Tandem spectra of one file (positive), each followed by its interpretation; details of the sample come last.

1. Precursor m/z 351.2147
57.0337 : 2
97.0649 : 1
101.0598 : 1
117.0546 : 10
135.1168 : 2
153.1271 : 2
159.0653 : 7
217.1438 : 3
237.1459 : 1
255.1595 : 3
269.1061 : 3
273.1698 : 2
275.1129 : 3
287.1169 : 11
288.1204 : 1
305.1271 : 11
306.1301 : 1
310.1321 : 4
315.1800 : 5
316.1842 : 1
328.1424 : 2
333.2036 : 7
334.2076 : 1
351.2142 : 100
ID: Losses from the precursor: H2O to 333.2036. Low-mass fragments fit 159.0653 C7H11O4+, 117.0546 C5H9O3+, 57.0337 C3H5O+. RT = 5.1 min

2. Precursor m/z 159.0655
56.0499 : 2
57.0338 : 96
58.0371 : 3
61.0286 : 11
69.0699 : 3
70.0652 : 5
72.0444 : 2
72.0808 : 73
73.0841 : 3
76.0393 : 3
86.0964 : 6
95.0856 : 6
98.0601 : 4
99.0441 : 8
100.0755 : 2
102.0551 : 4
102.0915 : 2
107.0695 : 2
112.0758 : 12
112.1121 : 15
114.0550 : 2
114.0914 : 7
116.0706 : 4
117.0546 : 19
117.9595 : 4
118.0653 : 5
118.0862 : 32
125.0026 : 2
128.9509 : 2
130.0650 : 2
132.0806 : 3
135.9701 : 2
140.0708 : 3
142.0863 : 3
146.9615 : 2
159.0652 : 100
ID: Losses from the precursor: C2H2O to 117.0546. Ion formula C7H11O4+; adduct and structure open. Possibly formed in the source. RT = 5.2 min

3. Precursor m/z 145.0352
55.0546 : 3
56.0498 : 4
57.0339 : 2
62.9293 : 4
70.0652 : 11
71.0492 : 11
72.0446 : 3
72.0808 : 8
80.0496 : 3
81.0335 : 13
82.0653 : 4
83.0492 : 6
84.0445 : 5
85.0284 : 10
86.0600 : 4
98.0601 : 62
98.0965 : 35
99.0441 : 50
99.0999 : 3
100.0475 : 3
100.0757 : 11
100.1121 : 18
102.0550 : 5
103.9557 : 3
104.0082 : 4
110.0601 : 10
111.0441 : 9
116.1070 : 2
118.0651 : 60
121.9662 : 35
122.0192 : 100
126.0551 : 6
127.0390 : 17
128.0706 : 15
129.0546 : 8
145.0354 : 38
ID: Low-mass fragments fit 99.0441 C5H7O2+, 85.0284 C4H5O2+, 71.0492 C4H7O+. RT = 5.8 min

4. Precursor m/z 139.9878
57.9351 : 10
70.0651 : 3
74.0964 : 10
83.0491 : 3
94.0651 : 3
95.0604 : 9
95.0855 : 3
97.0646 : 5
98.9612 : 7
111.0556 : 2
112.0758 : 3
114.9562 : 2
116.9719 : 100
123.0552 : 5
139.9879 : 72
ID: Reads as inorganic or metal-containing ion. This scan alone may not settle the call. RT = 8.0 min

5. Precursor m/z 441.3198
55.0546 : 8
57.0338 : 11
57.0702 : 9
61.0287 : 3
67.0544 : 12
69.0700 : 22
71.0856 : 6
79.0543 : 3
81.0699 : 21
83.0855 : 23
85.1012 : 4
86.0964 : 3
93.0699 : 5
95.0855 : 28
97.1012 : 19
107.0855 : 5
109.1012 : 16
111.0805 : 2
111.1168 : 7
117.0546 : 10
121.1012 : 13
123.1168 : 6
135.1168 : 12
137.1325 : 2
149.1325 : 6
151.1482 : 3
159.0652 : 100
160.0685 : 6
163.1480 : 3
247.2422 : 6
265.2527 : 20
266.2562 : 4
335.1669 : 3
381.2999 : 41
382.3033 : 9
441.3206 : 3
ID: Losses from the precursor: C2H4O2 to 381.2999. Likely formula C25H44O6 ([M+H]+, ion C25H45O6+). Class: Glycerolipids. RT = 8.9 min

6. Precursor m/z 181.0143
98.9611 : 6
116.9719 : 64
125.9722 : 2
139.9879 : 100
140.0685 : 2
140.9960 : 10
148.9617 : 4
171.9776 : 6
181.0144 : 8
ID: Reads as inorganic or metal-containing ion. RT = 9.0 min

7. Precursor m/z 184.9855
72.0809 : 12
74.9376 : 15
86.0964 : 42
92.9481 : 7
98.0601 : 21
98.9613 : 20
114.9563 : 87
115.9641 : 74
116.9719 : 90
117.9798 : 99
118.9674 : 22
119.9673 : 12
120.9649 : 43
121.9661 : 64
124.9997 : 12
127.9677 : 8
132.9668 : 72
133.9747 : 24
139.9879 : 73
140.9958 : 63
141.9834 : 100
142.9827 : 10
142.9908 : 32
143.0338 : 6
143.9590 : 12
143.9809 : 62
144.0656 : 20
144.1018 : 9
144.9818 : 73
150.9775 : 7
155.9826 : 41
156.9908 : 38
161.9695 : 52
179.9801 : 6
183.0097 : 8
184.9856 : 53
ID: Reads as inorganic or metal-containing ion. RT = 9.5 min

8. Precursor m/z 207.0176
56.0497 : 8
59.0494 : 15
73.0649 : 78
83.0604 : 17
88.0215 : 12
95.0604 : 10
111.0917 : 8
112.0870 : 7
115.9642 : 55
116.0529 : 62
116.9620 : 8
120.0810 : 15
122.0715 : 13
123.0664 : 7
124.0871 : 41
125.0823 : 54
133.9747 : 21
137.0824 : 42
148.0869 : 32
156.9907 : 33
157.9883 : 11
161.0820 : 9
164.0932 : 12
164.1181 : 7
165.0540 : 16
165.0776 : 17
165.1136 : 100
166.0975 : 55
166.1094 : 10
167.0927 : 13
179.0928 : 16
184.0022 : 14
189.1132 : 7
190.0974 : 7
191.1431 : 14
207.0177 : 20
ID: Low-mass fragments fit 95.0604 C5H7N2+, 83.0604 C4H7N2+, 59.0494 C3H7O+. RT = 10.3 min

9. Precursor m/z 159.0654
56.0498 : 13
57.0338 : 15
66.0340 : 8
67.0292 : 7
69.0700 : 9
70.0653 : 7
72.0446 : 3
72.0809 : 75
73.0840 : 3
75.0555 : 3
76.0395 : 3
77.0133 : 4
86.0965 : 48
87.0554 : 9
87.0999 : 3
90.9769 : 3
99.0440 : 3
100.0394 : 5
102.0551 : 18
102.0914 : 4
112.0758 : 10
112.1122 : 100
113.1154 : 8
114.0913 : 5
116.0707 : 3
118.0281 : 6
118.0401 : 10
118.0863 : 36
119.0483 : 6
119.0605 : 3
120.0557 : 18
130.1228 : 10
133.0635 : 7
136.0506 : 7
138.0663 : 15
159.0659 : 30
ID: Low-mass fragments fit 120.0557 C6H6N3+, 102.0551 C4H8NO2+, 57.0338 C3H5O+. RT = 10.4 min

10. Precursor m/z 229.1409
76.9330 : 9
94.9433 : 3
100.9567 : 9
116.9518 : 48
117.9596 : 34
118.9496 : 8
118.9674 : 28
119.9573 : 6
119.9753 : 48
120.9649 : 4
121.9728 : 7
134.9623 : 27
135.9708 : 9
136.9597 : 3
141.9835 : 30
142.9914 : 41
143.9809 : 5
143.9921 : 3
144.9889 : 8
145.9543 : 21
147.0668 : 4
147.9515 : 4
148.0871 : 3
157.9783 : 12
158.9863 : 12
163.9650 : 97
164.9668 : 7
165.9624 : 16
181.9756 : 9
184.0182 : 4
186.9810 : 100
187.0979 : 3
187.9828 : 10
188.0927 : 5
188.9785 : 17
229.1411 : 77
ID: Reads as inorganic or metal-containing ion. RT = 10.5 min

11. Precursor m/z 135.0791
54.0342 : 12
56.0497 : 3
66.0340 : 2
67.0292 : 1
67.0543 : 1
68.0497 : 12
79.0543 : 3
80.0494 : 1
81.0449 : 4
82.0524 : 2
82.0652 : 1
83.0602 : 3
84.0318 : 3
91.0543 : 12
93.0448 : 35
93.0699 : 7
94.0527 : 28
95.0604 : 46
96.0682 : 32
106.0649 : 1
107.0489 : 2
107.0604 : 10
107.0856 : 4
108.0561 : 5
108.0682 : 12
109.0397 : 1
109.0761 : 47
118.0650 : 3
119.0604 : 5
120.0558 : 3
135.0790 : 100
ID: Losses from the precursor: HCN to 108.0682. Low-mass fragments fit 95.0604 C5H7N2+, 93.0448 C5H5N2+, 91.0543 C7H7+. Possible markers: 91.0543 (benzyl or tropylium). RT = 11.1 min

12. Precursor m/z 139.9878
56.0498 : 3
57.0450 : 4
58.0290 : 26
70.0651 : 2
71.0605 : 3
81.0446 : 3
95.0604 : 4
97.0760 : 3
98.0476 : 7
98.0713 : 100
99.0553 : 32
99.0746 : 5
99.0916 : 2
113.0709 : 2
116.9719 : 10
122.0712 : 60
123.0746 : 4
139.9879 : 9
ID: Not annotated. RT = 11.2 min

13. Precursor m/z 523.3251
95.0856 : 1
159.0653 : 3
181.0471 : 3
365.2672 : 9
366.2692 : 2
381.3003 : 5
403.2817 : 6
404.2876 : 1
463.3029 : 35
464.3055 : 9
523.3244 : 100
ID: Losses from the precursor: C2H4O2 to 463.3029. Tentatively 2,3-diacetyloxypropyl 12-acetyloxyoctadecanoate, CCCCCCC(CCCCCCCCCCC(=O)OCC(COC(C)=O)OC(C)=O)OC(C)=O or a related isomer (C27H48O8, [M+Na]+). RT = 11.2 min.
Possible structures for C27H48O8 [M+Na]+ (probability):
0.32 2,3-diacetyloxypropyl 12-acetyloxyoctadecanoate, CCCCCCC(CCCCCCCCCCC(=O)OCC(COC(C)=O)OC(C)=O)OC(C)=O
0.07 1,3-diacetyloxypropan-2-yl 12-acetyloxyoctadecanoate, CCCCCCC(CCCCCCCCCCC(=O)OC(COC(C)=O)COC(C)=O)OC(C)=O
0.06 CCCCCCCC(CCCCCCCCCC(=O)OCC(COC(C)=O)OC(C)=O)OC(C)=O
0.03 2,3-diacetyloxypropyl 3-acetyloxyoctadecanoate, CCCCCCCCCCCCCCCC(CC(=O)OCC(COC(C)=O)OC(C)=O)OC(C)=O
0.52 none of these

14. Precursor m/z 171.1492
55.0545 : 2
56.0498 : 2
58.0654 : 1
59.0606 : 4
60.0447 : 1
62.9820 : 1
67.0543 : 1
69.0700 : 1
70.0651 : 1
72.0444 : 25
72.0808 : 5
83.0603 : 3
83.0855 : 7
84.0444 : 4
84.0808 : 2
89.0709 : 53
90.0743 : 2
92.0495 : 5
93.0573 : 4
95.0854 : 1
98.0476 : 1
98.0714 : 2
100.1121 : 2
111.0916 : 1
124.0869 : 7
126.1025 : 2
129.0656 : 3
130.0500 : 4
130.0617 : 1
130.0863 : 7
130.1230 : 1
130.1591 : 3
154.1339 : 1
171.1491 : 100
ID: Main product ions: 92.0495 C6H6N+, 89.0709 C3H9N2O+, 83.0855 C6H11+, 72.0444 C3H6NO+. Likely formula C9H18N2O ([M+H]+, ion C9H19N2O+). RT = 11.2 min.
Possible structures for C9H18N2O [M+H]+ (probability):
0.26 3-Cyclohexyl-1,1-dimethylurea, CN(C)C(=O)NC1CCCCC1
0.74 none of these

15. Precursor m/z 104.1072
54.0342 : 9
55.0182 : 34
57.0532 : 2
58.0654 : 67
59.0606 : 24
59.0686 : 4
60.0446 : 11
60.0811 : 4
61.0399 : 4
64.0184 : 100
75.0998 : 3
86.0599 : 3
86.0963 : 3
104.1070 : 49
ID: Losses from the precursor: C2H6O to 58.0654. Fragment formulas: 60.0446 C2H6NO+, 58.0654 C3H8N+. Ion formula C5H14NO+; adduct and structure open. RT = 11.6 min

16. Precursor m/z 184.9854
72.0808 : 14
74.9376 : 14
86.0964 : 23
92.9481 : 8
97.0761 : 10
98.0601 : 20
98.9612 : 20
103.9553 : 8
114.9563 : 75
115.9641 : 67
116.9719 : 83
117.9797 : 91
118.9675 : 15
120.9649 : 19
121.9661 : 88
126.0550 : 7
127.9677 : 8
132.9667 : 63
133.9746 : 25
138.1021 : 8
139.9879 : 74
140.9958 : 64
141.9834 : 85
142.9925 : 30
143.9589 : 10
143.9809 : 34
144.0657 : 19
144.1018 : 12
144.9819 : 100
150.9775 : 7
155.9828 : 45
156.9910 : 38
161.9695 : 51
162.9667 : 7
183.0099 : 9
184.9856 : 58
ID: Reads as inorganic or metal-containing ion. RT = 11.9 min

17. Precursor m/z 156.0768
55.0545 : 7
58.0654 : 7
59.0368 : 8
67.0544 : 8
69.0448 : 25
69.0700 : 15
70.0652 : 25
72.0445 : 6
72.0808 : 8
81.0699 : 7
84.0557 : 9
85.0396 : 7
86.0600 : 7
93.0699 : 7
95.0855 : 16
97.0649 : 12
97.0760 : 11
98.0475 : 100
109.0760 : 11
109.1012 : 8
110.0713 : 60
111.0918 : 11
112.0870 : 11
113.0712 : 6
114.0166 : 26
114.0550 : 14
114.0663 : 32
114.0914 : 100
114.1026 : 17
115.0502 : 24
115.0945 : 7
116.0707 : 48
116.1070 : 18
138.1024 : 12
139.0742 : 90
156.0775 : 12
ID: Losses from the precursor: C2H2O to 114.0663, CO2 to 112.0870, CH2O2 to 110.0713. Fragment formulas: 116.0707 C5H10NO2+, 114.0663 C4H8N3O+, 110.0713 C5H8N3+. Likely formula C6H9N3O2 ([M+H]+, ion C6H10N3O2+). RT = 11.9 min.
Possible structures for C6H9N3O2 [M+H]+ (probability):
0.28 histidine, NC(Cc1c[nH]cn1)C(=O)O
0.72 none of these

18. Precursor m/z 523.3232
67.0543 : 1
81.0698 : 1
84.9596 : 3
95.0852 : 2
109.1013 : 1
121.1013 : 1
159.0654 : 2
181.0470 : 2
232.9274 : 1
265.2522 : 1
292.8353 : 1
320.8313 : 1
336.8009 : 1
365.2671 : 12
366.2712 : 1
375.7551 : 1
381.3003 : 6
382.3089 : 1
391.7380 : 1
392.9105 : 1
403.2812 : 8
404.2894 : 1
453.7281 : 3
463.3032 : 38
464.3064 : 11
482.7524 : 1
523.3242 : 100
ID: Losses from the precursor: C2H4O2 to 463.3032. Main product ions: 463.3032 C25H44NaO6+, 403.2812 C23H40NaO4+, 381.3003 C23H41O4+. Tentatively 2,3-diacetyloxypropyl 12-acetyloxyoctadecanoate, CCCCCCC(CCCCCCCCCCC(=O)OCC(COC(C)=O)OC(C)=O)OC(C)=O or a related isomer (C27H48O8, [M+Na]+). RT = 12.4 min.
Possible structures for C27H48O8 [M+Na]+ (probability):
0.20 2,3-diacetyloxypropyl 12-acetyloxyoctadecanoate, CCCCCCC(CCCCCCCCCCC(=O)OCC(COC(C)=O)OC(C)=O)OC(C)=O
0.07 1,3-diacetyloxypropan-2-yl 12-acetyloxyoctadecanoate, CCCCCCC(CCCCCCCCCCC(=O)OC(COC(C)=O)COC(C)=O)OC(C)=O
0.06 CCCCCCCC(CCCCCCCCCC(=O)OCC(COC(C)=O)OC(C)=O)OC(C)=O
0.03 2,3-diacetyloxypropyl 3-acetyloxyoctadecanoate, CCCCCCCCCCCCCCCC(CC(=O)OCC(COC(C)=O)OC(C)=O)OC(C)=O
0.64 none of these

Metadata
Organism or sample type: Baboon
Acquired on: Q Exactive
Study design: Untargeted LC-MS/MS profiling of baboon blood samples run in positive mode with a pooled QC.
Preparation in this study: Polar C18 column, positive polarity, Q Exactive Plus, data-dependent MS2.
Material: blood
Method: Polar C18, positive polarity, Q Exactive Plus, ddMS2
Dataset: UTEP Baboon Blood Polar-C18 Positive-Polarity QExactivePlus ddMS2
